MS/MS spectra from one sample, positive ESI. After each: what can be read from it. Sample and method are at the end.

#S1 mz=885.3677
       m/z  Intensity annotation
   91.0537         21    C7H7+
  119.0851        100   C9H11+
  337.0245          5 C18H10O5P+
  377.0551         32
  417.0880          6 C24H18O5P+
  453.0872          5 C27H18O5P+
  455.1024          5 C27H20O5P+
  493.1194          9 C30H22O5P+
  495.1337          4 C30H24O5P+
  571.1652         32 C36H28O5P+
  611.1962         11 C39H32O5P+
  649.2123         14 C42H34O5P+
  689.2429         25 C45H38O5P+
  729.2740          6 C41H47O8P2+
What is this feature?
Tentatively CC(C)(c1ccccc1)c1ccc(OP2(=O)OCC3(CO2)COP(=O)(Oc2ccc(C(C)(C)c4ccccc4)cc2C(C)(C)c2ccccc2)OC3)c(C(C)(C)c2ccccc2)c1 (C53H58O8P2, [M+H]+). It comes off at 15.3 min.
Chance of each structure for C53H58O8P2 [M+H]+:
- 0.57 CC(C)(c1ccccc1)c1ccc(OP2(=O)OCC3(CO2)COP(=O)(Oc2ccc(C(C)(C)c4ccccc4)cc2C(C)(C)c2ccccc2)OC3)c(C(C)(C)c2ccccc2)c1
- 0.43 other

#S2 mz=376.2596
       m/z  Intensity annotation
  209.1284         12 C11H17N2O2+
  275.1763          9
  292.2024         22 C18H28O3+•
  293.1859         27 C16H25N2O3+ loss of C5H9N
  296.0623          5
  302.1861         46 C17H24N3O2+ loss of C4H10O
  376.2592        100 C21H34N3O3+ precursor
Identity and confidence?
Likely CC(C)(C)C(=O)Nc1cc(NC(=O)C(C)(C)C)cc(NC(=O)C(C)(C)C)c1 (C21H33N3O3, [M+H]+). It comes off at 15.2 min.
Chance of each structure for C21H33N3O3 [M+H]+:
- 0.75 CC(C)(C)C(=O)Nc1cc(NC(=O)C(C)(C)C)cc(NC(=O)C(C)(C)C)c1
- 0.25 other

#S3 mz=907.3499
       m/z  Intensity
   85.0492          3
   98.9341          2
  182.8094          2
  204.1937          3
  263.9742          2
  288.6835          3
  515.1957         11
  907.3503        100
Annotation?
Tentative composition C53H58NaO8P2+. This ion alone may not settle the call. It comes off at 15.7 min.

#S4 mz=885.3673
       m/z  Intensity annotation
   91.0538         22    C7H7+
  119.0850        100   C9H11+
  337.0237          6 C11H15O8P2+
  377.0551         26
  453.0861          6
  455.1016          5 C20H25O8P2+
  493.1185          7 C30H22O5P+
  495.1332          5
  531.1332          5
  571.1643         22
  611.1953         12
  649.2113         12
  689.2433         18 C45H38O5P+
  729.2723          7 C41H47O8P2+
Best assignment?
Tentatively CC(C)(c1ccccc1)c1ccc(OP2(=O)OCC3(CO2)COP(=O)(Oc2ccc(C(C)(C)c4ccccc4)cc2C(C)(C)c2ccccc2)OC3)c(C(C)(C)c2ccccc2)c1 (C53H58O8P2, [M+H]+). It comes off at 15.4 min.
Chance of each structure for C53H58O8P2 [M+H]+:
- 0.58 CC(C)(c1ccccc1)c1ccc(OP2(=O)OCC3(CO2)COP(=O)(Oc2ccc(C(C)(C)c4ccccc4)cc2C(C)(C)c2ccccc2)OC3)c(C(C)(C)c2ccccc2)c1
- 0.42 other

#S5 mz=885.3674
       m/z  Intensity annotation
   83.0488          5   C5H7O+
   91.0538         22    C7H7+
  119.0851        100   C9H11+
  337.0231          5 C11H15O8P2+
  377.0546         24 C14H19O8P2+
  453.0866          5 C27H18O5P+
  493.1172          7
  495.1326          5 C23H29O8P2+
  531.1328          5
  571.1640         22
  611.1951         11
  649.2105         11
  689.2415         18
  729.2729          6 C41H47O8P2+
Identity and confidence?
Tentatively CC(C)(c1ccccc1)c1ccc(OP2(=O)OCC3(CO2)COP(=O)(Oc2ccc(C(C)(C)c4ccccc4)cc2C(C)(C)c2ccccc2)OC3)c(C(C)(C)c2ccccc2)c1 (C53H58O8P2, [M+H]+). It comes off at 15.7 min.
Chance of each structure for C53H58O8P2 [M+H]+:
- 0.58 CC(C)(c1ccccc1)c1ccc(OP2(=O)OCC3(CO2)COP(=O)(Oc2ccc(C(C)(C)c4ccccc4)cc2C(C)(C)c2ccccc2)OC3)c(C(C)(C)c2ccccc2)c1
- 0.42 other

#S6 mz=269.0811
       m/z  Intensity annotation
  212.1069          3
  218.2422          3
  226.0625         19 C14H10O3+•
  254.0573         20 C15H10O4+•
  269.0808        100 C16H13O4+ precursor
Which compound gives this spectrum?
C16H13O4+; most likely C16H12O4 as [M+H]+. No structure assigned. Likely class: Flavonoids. It comes off at 15.3 min.
Chance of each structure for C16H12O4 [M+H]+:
- 0.08 Trigraecum, COc1cc2c(=O)cc(-c3ccccc3)oc2cc1O
- 0.05 4'-Hydroxy-3'-Methoxyflavone, COc1cc(-c2cc(=O)c3ccccc3o2)ccc1O
- 0.04 5-Hydroxy-4'-methoxyflavone, COc1ccc(-c2cc(=O)c3c(O)cccc3o2)cc1
- 0.03 Tectochrysin, COc1cc(O)c2c(=O)cc(-c3ccccc3)oc2c1
- 0.80 other

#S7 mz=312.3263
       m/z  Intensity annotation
   84.0897          4
   88.0754          8 C4H10NO+
  102.0910          6 C5H12NO+
  224.0566          4
  248.1734          5
  312.3260        100 C20H42NO+ precursor
Identity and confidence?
C20H42NO+; most likely C20H41NO as [M+H]+. No structure assigned. It comes off at 15.2 min.
Chance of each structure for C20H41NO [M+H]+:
- 0.42 4-hexadecylmorpholine, CCCCCCCCCCCCCCCCN1CCOCC1
- 0.14 Icosanamide, CCCCCCCCCCCCCCCCCCCC(N)=O
- 0.44 other

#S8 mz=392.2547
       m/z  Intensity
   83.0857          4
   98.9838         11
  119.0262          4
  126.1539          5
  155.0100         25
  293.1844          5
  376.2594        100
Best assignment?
Composition C21H34N3O4+; not identified further. A better scan would help confirm this. It comes off at 15.1 min.

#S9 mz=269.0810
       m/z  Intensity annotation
  183.1171          3
  226.0623         19 C14H10O3+•
  254.0571         26 C15H10O4+•
  269.0807        100 C16H13O4+ precursor
Annotation?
C16H13O4+; most likely C16H12O4 as [M+H]+. No structure assigned. It comes off at 15.5 min.
Chance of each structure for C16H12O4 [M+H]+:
- 0.27 Tectochrysin, COc1cc(O)c2c(=O)cc(-c3ccccc3)oc2c1
- 0.73 other

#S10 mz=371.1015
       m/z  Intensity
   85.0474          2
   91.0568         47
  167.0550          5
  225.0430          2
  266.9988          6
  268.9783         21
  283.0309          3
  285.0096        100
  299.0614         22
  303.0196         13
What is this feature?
Reads as siloxane background ion. It comes off at 15.1 min.

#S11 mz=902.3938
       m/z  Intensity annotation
   91.0537         19    C7H7+
  119.0850        100   C9H11+
  377.0548         28 C14H19O8P2+
  453.0861          7
  455.1016          7 C20H25O8P2+
  493.1165          6 C23H27O8P2+
  531.1320          9 C26H29O8P2+
  571.1656         41 C36H28O5P+
  611.1962         15 C39H32O5P+
  649.2108         36
  689.2432         50 C41H41NO5P2+•
  729.2737         19 C41H47O8P2+
  767.2922         10 C47H47NO5P2+•
  807.3197         10 C47H53O8P2+ loss of C6H9N
Identity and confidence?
Tentative composition C53H62NO8P2+. This ion alone may not settle the call. It comes off at 15.8 min.

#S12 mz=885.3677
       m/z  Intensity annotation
   83.0486          6   C5H7O+
   91.0537         23    C7H7+
  119.0850        100   C9H11+
  337.0239          6
  377.0549         25 C14H19O8P2+
  455.1022          5 C27H20O5P+
  493.1175          6
  495.1344          6 C30H24O5P+
  531.1329          5
  571.1647         24 C36H28O5P+
  611.1963         11 C39H32O5P+
  649.2122         12 C42H34O5P+
  689.2435         19 C45H38O5P+
  729.2750          7
Annotation?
Tentatively CC(C)(c1ccccc1)c1ccc(OP2(=O)OCC3(CO2)COP(=O)(Oc2ccc(C(C)(C)c4ccccc4)cc2C(C)(C)c2ccccc2)OC3)c(C(C)(C)c2ccccc2)c1 (C53H58O8P2, [M+H]+). It comes off at 15.8 min.
Chance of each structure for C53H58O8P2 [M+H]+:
- 0.58 CC(C)(c1ccccc1)c1ccc(OP2(=O)OCC3(CO2)COP(=O)(Oc2ccc(C(C)(C)c4ccccc4)cc2C(C)(C)c2ccccc2)OC3)c(C(C)(C)c2ccccc2)c1
- 0.42 other

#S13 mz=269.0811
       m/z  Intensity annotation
  150.0231          3
  226.0622         22 C14H10O3+•
  254.0571         24 C15H10O4+•
  269.0808        100 C16H13O4+ precursor
Which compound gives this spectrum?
C16H13O4+; most likely C16H12O4 as [M+H]+. No structure assigned. It comes off at 15.5 min.
Chance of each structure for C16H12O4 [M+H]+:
- 0.27 Tectochrysin, COc1cc(O)c2c(=O)cc(-c3ccccc3)oc2c1
- 0.73 other

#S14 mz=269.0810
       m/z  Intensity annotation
  226.0624         20 C14H10O3+•
  254.0574         28 C15H10O4+•
  259.0036          3
  269.0808        100 C16H13O4+ precursor
Which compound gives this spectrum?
C16H13O4+; most likely C16H12O4 as [M+H]+. No structure assigned. It comes off at 14.8 min.
Chance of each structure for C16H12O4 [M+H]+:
- 0.27 Tectochrysin, COc1cc(O)c2c(=O)cc(-c3ccccc3)oc2c1
- 0.73 other

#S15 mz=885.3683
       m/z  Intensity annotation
   83.0489          4   C5H7O+
   91.0539         22    C7H7+
  119.0852        100   C9H11+
  337.0232          5 C11H15O8P2+
  377.0546         23 C14H19O8P2+
  453.0851          5 C20H23O8P2+
  455.1013          5 C20H25O8P2+
  493.1172          7
  495.1337          6 C30H24O5P+
  571.1635         23 C29H33O8P2+
  611.1948         11
  649.2100         12
  689.2414         19
  729.2717          7 C41H47O8P2+
What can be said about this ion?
Tentatively CC(C)(c1ccccc1)c1ccc(OP2(=O)OCC3(CO2)COP(=O)(Oc2ccc(C(C)(C)c4ccccc4)cc2C(C)(C)c2ccccc2)OC3)c(C(C)(C)c2ccccc2)c1 (C53H58O8P2, [M+H]+). It comes off at 15.5 min.
Chance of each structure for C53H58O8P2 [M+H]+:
- 0.58 CC(C)(c1ccccc1)c1ccc(OP2(=O)OCC3(CO2)COP(=O)(Oc2ccc(C(C)(C)c4ccccc4)cc2C(C)(C)c2ccccc2)OC3)c(C(C)(C)c2ccccc2)c1
- 0.42 other

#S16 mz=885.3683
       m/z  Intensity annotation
   83.0487          5   C5H7O+
   91.0538         23    C7H7+
  119.0850        100   C9H11+
  337.0237          6
  377.0549         26 C14H19O8P2+
  453.0864          6 C27H18O5P+
  493.1179          7 C30H22O5P+
  495.1330          6
  531.1335          5 C33H24O5P+
  571.1645         24
  611.1954         11
  649.2111         12
  689.2427         20
  729.2741          6
Annotation?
Tentatively CC(C)(c1ccccc1)c1ccc(OP2(=O)OCC3(CO2)COP(=O)(Oc2ccc(C(C)(C)c4ccccc4)cc2C(C)(C)c2ccccc2)OC3)c(C(C)(C)c2ccccc2)c1 (C53H58O8P2, [M+H]+). It comes off at 15.7 min.
Chance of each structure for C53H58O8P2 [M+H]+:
- 0.58 CC(C)(c1ccccc1)c1ccc(OP2(=O)OCC3(CO2)COP(=O)(Oc2ccc(C(C)(C)c4ccccc4)cc2C(C)(C)c2ccccc2)OC3)c(C(C)(C)c2ccccc2)c1
- 0.42 other

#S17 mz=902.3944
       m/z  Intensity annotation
   91.0538         17    C7H7+
  119.0850        100   C9H11+
  377.0548         27 C14H19O8P2+
  455.1035          8 C27H20O5P+
  493.1178          8 C30H22O5P+
  495.1343          7 C30H24O5P+
  531.1326          9
  571.1643         34
  611.1963         12 C39H32O5P+
  649.2113         31
  689.2435         44 C41H41NO5P2+•
  729.2737         12 C41H47O8P2+
  767.2899          9
  807.3204         13 C47H53O8P2+ loss of C6H9N
What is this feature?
Tentative composition C53H62NO8P2+. This ion alone may not settle the call. It comes off at 15.7 min.

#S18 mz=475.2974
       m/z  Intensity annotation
  251.0193          5
  251.0466         73 C12H12O4P+
  307.1092        100 C16H20O4P+
  328.1155          4
  363.1720         56 C20H28O4P+
Annotation?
Tentatively bis(2,4-ditert-butylphenyl) hydrogen phosphate, CC(C)(C)c1ccc(OP(=O)(O)Oc2ccc(C(C)(C)C)cc2C(C)(C)C)c(C(C)(C)C)c1 (C28H43O4P, [M+H]+). Likely class: Organic phosphoric acids and derivatives. It comes off at 15.8 min.
Chance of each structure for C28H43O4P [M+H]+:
- 0.58 bis(2,4-ditert-butylphenyl) hydrogen phosphate, CC(C)(C)c1ccc(OP(=O)(O)Oc2ccc(C(C)(C)C)cc2C(C)(C)C)c(C(C)(C)C)c1
- 0.42 other

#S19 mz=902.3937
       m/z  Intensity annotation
   91.0538         15    C7H7+
  119.0851        100   C9H11+
  337.0274          8
  377.0556         28 C21H14O5P+
  493.1159          7 C23H27O8P2+
  495.1344          9 C30H24O5P+
  531.1350         10 C33H24O5P+
  571.1642         35
  611.1993         17
  649.2109         36
  689.2428         65 C41H41NO5P2+•
  729.2752         13 C44H45NO5P2+•
  767.2874         12 C44H49O8P2+
  807.3204         11 C47H53O8P2+ loss of C6H9N
What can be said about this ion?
Tentative composition C53H62NO8P2+. This ion alone may not settle the call. It comes off at 15.5 min.

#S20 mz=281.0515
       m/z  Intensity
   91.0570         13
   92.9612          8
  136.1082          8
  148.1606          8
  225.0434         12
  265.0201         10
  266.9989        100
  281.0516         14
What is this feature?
Reads as siloxane background ion. It comes off at 15.2 min.

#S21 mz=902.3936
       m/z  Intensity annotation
   91.0538         21    C7H7+
  119.0850        100   C9H11+
  337.0251          6 C18H10O5P+
  377.0552         37 C21H14O5P+
  455.0999          5 C20H25O8P2+
  495.1339         10 C30H24O5P+
  531.1313          8 C26H29O8P2+
  571.1641         41
  611.1969         24 C39H32O5P+
  649.2106         35
  689.2441         54 C41H41NO5P2+•
  729.2744         21 C44H45NO5P2+•
  767.2908         10 C47H47NO5P2+•
  807.3226         17 C50H51NO5P2+•
What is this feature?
Tentative composition C53H62NO8P2+. This ion alone may not settle the call. It comes off at 15.6 min.

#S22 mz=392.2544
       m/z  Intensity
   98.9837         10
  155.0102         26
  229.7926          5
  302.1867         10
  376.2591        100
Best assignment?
Candidate ion formulas, none certain: C21H34N3O4+ (56% of fragment height). It comes off at 15.0 min.

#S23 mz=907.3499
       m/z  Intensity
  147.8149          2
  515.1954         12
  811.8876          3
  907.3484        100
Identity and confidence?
Tentatively CC(C)(c1ccccc1)c1ccc(OP2(=O)OCC3(CO2)COP(=O)(Oc2ccc(C(C)(C)c4ccccc4)cc2C(C)(C)c2ccccc2)OC3)c(C(C)(C)c2ccccc2)c1 (C53H58O8P2, [M+Na]+). This ion alone may not settle the call. It comes off at 15.5 min.

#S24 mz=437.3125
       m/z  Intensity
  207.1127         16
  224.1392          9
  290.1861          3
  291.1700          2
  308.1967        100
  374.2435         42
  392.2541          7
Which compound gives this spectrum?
Candidate ion formulas, none certain: C23H41N4O4+ (100% of fragment height). Top candidate: [M+H]+ of C23H40N4O4. Under C23H41N4O4+: assigned ions: 392.2541 C21H34N3O4+, 374.2435 C21H32N3O3+, 308.1967 C16H26N3O3+, 224.1392 C11H18N3O2+, 207.1127 C11H15N2O2+. It comes off at 15.3 min.

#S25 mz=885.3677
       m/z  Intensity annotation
   91.0538         20    C7H7+
  119.0850        100   C9H11+
  337.0244          6 C18H10O5P+
  377.0547         26 C14H19O8P2+
  453.0856          5 C20H23O8P2+
  455.1019          7
  493.1179          7 C30H22O5P+
  495.1352          6
  531.1336          5 C33H24O5P+
  571.1650         28 C36H28O5P+
  611.1956         11
  649.2121         12 C42H34O5P+
  689.2438         22 C45H38O5P+
  729.2731          8 C41H47O8P2+
Annotation?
Tentatively CC(C)(c1ccccc1)c1ccc(OP2(=O)OCC3(CO2)COP(=O)(Oc2ccc(C(C)(C)c4ccccc4)cc2C(C)(C)c2ccccc2)OC3)c(C(C)(C)c2ccccc2)c1 (C53H58O8P2, [M+H]+). It comes off at 15.4 min.
Chance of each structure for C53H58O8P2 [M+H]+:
- 0.58 CC(C)(c1ccccc1)c1ccc(OP2(=O)OCC3(CO2)COP(=O)(Oc2ccc(C(C)(C)c4ccccc4)cc2C(C)(C)c2ccccc2)OC3)c(C(C)(C)c2ccccc2)c1
- 0.42 other

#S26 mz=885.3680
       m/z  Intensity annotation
   83.0486          5   C5H7O+
   91.0537         23    C7H7+
  119.0850        100   C9H11+
  337.0234          6 C11H15O8P2+
  377.0547         25 C14H19O8P2+
  455.1019          5
  493.1182          6 C30H22O5P+
  495.1334          5 C30H24O5P+
  531.1330          5
  571.1642         22
  611.1952         10
  649.2111         12
  689.2421         18
  729.2739          6 C41H47O8P2+
Identity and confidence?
Tentatively CC(C)(c1ccccc1)c1ccc(OP2(=O)OCC3(CO2)COP(=O)(Oc2ccc(C(C)(C)c4ccccc4)cc2C(C)(C)c2ccccc2)OC3)c(C(C)(C)c2ccccc2)c1 (C53H58O8P2, [M+H]+). It comes off at 15.6 min.
Chance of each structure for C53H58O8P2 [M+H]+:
- 0.58 CC(C)(c1ccccc1)c1ccc(OP2(=O)OCC3(CO2)COP(=O)(Oc2ccc(C(C)(C)c4ccccc4)cc2C(C)(C)c2ccccc2)OC3)c(C(C)(C)c2ccccc2)c1
- 0.42 other

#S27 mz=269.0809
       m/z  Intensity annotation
  123.0680          3
  226.0621         22 C14H10O3+•
  254.0575         28 C15H10O4+•
  269.0807        100 C16H13O4+ precursor
Best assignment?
C16H13O4+; most likely C16H12O4 as [M+H]+. No structure assigned. It comes off at 15.2 min.
Chance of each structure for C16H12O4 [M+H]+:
- 0.27 Tectochrysin, COc1cc(O)c2c(=O)cc(-c3ccccc3)oc2c1
- 0.73 other

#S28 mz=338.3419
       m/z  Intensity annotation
   81.0695         52    C6H9+
   83.0851         84   C6H11+
   93.0695         31    C7H9+
   95.0851         62   C7H11+
   97.0644         27   C6H9O+
   97.1007        100   C7H13+
  100.0752         32 C5H10NO+
  107.0851         38   C8H11+
  109.1007         43   C8H13+
  111.0800         33  C7H11O+
  111.1164         32   C8H15+
  114.0909         33 C6H12NO+
  121.1006         48   C9H13+
  135.1164         59  C10H15+
Best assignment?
C22H44NO+; most likely C22H43NO as [M+H]+. No structure assigned. Likely class: Fatty Acyls. It comes off at 15.7 min.

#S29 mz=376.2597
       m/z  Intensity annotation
   87.0713          4
  209.1278         12 C11H17N2O2+
  223.1016          4
  275.1761          8
  292.2022         21 C18H28O3+•
  293.1858         23 C16H25N2O3+ loss of C5H9N
  302.1861         50 C17H24N3O2+ loss of C4H10O
  376.2592        100 C21H34N3O3+ precursor
What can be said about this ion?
Likely CC(C)(C)C(=O)Nc1cc(NC(=O)C(C)(C)C)cc(NC(=O)C(C)(C)C)c1 (C21H33N3O3, [M+H]+). It comes off at 15.1 min.
Chance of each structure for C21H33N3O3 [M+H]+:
- 0.75 CC(C)(C)C(=O)Nc1cc(NC(=O)C(C)(C)C)cc(NC(=O)C(C)(C)C)c1
- 0.25 other

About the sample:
Organism or sample type: Sorghum bicolor
Acquired on: Orbitrap Fusion
Material: root
Strain: accession PI56
Method: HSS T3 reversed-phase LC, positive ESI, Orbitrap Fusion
Project: Sorghum Root Metabolomics
Tags: Sorghum, root, plant
